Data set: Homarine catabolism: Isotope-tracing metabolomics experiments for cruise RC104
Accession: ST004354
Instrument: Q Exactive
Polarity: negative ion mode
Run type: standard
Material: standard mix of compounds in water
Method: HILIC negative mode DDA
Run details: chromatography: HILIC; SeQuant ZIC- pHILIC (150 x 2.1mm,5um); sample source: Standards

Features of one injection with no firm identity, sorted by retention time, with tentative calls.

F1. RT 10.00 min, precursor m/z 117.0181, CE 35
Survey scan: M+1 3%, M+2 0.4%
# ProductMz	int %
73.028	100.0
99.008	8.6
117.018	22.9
Likely Succinic acid, O=C(O)CCC(=O)O (C4H6O4, [M-H]-).
Ranked candidates for C4H6O4 [M-H]-: Succinic acid, O=C(O)CCC(=O)O, p=0.72; something else, p=0.28
Peaks: 117.018 = C4H5O4- precursor; 99.008 = C4H3O3-; 73.028 = C3H5O2-

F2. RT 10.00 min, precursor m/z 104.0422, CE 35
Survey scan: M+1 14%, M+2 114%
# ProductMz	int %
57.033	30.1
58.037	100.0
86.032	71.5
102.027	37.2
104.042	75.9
Mass differences fit H2O to 86.032, CH2O2 to 58.037.

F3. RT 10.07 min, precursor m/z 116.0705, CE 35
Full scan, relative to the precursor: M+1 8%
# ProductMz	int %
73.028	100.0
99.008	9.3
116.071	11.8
C5H10NO2-; most likely C5H11NO2 as [M-H]-. No structure assigned.
Peaks: 116.071 = C5H10NO2- precursor; 73.028 = C3H5O2-

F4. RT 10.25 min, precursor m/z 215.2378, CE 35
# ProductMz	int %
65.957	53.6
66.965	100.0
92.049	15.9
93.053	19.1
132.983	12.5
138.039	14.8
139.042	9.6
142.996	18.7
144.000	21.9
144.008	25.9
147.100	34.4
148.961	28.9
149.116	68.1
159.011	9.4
Not annotated.

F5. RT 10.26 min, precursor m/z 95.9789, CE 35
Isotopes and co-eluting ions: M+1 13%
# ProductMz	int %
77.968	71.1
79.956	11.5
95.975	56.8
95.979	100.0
Reads as inorganic or metal-containing ion.

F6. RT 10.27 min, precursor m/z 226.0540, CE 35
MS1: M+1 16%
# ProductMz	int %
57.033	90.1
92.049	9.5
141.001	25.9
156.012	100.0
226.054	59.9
Tentatively N-(3-oxobutyl)benzenesulfonamide, CC(=O)CCNS(=O)(=O)c1ccccc1 (C10H13NO3S, [M-H]-). Likely class: Benzene and substituted derivatives.
Ranked candidates for C10H13NO3S [M-H]-: N-(3-oxobutyl)benzenesulfonamide, CC(=O)CCNS(=O)(=O)c1ccccc1, p=0.54; CC(C=O)CNS(=O)(=O)c1ccccc1 (in silico), p=0.03; something else, p=0.43
Peaks: 226.054 = C10H12NO3S- precursor; 156.012 = C6H6NO2S-; 141.001 = C6H5O2S-; 92.049 = C6H6N-; 57.033 = C3H5O-

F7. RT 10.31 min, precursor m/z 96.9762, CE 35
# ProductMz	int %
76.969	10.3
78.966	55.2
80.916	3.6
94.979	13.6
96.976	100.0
Reads as inorganic or metal-containing ion. The spectrum may be mixed.

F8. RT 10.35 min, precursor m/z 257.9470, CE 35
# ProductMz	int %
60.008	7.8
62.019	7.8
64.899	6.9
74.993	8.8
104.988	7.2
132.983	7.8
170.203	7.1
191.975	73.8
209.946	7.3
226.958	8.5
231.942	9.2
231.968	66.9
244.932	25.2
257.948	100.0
Reads as inorganic or metal-containing ion.

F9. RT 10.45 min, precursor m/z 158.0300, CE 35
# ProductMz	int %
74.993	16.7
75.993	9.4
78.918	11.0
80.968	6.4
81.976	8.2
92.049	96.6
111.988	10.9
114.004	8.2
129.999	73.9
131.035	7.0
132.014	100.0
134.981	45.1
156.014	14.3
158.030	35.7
Mass differences fit C2H4 to 129.999. The spectrum may be mixed.

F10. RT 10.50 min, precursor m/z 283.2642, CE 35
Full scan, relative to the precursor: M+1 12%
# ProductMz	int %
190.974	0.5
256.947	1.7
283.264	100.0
Best ion formula, uncertain: C18H35O2-. This scan alone may not settle the call.

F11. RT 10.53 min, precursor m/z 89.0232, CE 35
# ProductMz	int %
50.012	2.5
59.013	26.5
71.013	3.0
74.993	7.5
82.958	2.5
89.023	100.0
Mass differences fit H2O to 71.013, CH2O to 59.013. Fragments with one fitting formula: 71.013 C3H3O2-, 59.013 C2H3O2-.

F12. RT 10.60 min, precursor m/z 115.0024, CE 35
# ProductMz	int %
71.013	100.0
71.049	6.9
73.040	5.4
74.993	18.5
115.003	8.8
Best ion formula, uncertain: C4H3O4-. May be an in-source fragment.
Peaks: 115.003 = C4H3O4- precursor; 71.013 = C3H3O2-

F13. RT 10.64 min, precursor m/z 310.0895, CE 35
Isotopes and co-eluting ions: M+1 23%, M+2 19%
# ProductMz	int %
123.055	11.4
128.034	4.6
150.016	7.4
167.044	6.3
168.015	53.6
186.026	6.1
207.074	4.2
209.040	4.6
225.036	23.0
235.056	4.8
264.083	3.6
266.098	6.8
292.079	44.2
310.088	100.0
Mass differences fit CO2 to 266.098. Tentative formulas, best first: C10H20N3O4S2- 0.08.

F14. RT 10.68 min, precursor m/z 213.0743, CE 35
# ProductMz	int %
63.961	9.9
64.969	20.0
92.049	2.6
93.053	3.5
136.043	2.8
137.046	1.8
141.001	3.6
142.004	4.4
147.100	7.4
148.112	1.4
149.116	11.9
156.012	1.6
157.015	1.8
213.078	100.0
Not annotated. The spectrum may be mixed.

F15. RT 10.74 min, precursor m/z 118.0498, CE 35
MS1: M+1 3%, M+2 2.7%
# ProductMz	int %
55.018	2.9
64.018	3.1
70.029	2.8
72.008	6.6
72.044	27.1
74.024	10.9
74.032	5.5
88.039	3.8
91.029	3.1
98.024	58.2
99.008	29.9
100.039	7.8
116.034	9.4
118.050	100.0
Ion formula C4H8NO3-; adduct and structure open.

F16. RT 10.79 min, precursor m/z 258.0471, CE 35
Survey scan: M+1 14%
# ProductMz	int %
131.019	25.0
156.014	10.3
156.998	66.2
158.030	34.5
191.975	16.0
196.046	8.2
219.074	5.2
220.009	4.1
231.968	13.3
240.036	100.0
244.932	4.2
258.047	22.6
Unassigned.

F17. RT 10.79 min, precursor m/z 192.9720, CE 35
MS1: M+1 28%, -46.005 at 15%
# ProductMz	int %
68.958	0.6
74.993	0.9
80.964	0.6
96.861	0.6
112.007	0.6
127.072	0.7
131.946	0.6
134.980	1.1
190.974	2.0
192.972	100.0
Reads as inorganic or metal-containing ion.

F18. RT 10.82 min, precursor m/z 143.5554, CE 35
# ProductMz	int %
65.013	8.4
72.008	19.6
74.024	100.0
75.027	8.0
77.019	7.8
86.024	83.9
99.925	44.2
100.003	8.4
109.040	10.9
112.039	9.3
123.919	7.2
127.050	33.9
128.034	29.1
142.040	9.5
Not annotated.

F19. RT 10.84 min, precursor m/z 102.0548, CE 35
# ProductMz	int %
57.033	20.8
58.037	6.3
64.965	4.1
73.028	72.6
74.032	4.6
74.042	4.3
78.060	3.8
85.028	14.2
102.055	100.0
C4H8NO2-; most likely C4H9NO2 as [M-H]-. No structure assigned.
Ranked candidates for C4H9NO2 [M-H]-: 3-aminoisobutanoic acid, CC(CN)C(=O)O, p=0.13; something else, p=0.87
Peaks: 102.055 = C4H8NO2- precursor; 85.028 = C4H5O2-; 73.028 = C3H5O2-; 57.033 = C3H5O-

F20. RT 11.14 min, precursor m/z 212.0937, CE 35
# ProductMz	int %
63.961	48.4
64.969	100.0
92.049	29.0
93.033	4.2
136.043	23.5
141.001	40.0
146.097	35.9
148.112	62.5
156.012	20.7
Fragments with one fitting formula: 148.112 C10H14N-, 146.097 C10H12N-. The spectrum may be mixed.

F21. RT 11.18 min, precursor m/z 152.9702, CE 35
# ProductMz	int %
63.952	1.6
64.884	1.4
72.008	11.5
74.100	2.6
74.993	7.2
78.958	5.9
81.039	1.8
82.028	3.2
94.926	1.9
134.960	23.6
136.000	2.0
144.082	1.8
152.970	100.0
Reads as inorganic or metal-containing ion. This scan alone may not settle the call.

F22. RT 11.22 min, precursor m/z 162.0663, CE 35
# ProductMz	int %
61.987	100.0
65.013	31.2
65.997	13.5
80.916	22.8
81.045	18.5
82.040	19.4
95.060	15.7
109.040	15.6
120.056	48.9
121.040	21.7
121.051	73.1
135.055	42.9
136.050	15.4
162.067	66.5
Mass differences fit HCN to 135.055, C2H2O to 120.056.

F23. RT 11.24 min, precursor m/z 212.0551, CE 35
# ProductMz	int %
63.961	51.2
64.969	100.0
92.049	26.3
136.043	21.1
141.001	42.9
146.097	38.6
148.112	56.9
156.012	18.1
No annotation. The spectrum may be mixed.

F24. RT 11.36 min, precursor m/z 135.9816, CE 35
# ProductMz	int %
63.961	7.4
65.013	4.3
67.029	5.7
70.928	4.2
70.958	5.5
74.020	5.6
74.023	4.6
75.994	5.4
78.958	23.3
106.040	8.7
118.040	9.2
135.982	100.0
Unknown. The spectrum may be mixed.

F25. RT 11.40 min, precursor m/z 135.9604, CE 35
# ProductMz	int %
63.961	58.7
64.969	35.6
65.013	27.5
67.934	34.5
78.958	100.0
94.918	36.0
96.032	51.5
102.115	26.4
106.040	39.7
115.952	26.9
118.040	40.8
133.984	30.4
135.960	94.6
Reads as inorganic or metal-containing ion. The spectrum may be mixed.

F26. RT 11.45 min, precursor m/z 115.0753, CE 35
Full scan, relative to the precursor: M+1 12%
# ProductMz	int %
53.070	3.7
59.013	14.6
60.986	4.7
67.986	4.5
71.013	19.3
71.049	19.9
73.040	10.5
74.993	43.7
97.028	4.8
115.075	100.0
Mass differences fit C4H8 to 59.013. Fragments with one fitting formula: 73.040 C2H5N2O-, 71.013 C3H3O2-, 59.013 C2H3O2-.

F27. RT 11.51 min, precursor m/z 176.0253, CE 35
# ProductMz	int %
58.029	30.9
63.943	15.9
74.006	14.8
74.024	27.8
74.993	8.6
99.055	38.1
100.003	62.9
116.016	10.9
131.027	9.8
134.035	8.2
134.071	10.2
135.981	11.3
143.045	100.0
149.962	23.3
Fragments with one fitting formula: 100.003 C3H2NO3-.

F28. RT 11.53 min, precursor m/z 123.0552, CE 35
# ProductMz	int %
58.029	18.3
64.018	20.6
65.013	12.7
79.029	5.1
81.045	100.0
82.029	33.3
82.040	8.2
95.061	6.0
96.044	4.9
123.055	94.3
Mass differences fit C2H2O to 81.045. Tentative formulas, best first: C6H7N2O- 0.83. If right, neutral C6H8N2O, [M-H]-. Assuming C6H7N2O-: fragments: 96.044 C5H6NO-, 95.061 C5H7N2-, 82.029 C4H4NO-, 81.045 C4H5N2-, 79.029 C4H3N2-, 65.013 C3HN2-, 64.018 C4H2N-, 58.029 C2H4NO-.

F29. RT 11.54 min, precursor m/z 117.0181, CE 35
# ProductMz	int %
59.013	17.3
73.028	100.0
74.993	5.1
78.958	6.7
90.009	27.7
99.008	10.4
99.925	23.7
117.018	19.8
Best ion formula, uncertain: C4H5O4-. The spectrum may be mixed.
Peaks: 117.018 = C4H5O4- precursor; 99.008 = C4H3O3-; 73.028 = C3H5O2-; 59.013 = C2H3O2-
